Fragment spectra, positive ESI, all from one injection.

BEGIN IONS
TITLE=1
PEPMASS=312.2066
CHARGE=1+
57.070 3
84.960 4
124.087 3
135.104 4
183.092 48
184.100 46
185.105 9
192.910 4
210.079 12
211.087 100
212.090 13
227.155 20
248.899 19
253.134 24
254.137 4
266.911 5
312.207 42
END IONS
Precursor loses C3H9N to 253.134. Tentative composition C19H26N3O+. Retention time: 5.0 min.

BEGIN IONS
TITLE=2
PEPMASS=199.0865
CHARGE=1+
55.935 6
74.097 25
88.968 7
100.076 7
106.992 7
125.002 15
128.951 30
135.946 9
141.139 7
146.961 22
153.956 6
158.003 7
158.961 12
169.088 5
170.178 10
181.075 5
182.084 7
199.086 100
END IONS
Precursor loses H2O to 181.075. Ion C12H11N2O+, likely [M+H]+ of C12H10N2O; structure open. Retention time: 4.2 min.

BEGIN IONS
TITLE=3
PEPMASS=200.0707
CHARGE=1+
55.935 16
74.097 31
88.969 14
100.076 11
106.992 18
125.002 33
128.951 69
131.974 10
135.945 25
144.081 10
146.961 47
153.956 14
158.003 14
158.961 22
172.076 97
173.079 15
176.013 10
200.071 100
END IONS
Precursor loses CO to 172.076. Tentative composition C12H10NO2+. The call may need more than this one scan. Some main peaks are unassigned, so the spectrum may be mixed. Retention time: 2.4 min.

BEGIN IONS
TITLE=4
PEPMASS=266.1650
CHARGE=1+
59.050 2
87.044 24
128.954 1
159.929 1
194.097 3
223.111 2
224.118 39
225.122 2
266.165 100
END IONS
Precursor loses C3H6 to 224.118. Retention time: 3.2 min.

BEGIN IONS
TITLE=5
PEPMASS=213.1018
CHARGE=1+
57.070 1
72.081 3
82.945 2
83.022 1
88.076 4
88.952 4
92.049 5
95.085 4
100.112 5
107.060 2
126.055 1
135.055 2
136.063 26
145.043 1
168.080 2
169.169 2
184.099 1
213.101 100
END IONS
Tentative composition C13H13N2O+. Retention time: 3.6 min.
Candidates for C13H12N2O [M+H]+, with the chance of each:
N-(4-anilinophenyl)formamide, O=CNc1ccc(Nc2ccccc2)cc1, p=25%
not listed, p=75%

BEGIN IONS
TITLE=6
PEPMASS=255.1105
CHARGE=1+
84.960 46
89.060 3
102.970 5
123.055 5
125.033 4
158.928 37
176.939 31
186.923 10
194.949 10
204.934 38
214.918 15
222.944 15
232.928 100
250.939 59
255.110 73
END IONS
Reads as inorganic or metal-containing ion. Retention time: 3.5 min.

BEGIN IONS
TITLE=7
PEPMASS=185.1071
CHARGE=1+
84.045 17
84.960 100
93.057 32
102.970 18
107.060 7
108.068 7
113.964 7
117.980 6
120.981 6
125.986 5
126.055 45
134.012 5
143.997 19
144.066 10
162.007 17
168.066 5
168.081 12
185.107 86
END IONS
Precursor loses NH3 to 168.081. Tentative composition C12H13N2+. The call may need more than this one scan. Some main peaks are unassigned, so the spectrum may be mixed. Retention time: 2.2 min.

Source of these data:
Acquired on: Q Exactive
Study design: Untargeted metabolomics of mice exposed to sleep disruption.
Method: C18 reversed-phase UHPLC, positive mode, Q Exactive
Run type: blank
Project: ONR MouseStudy
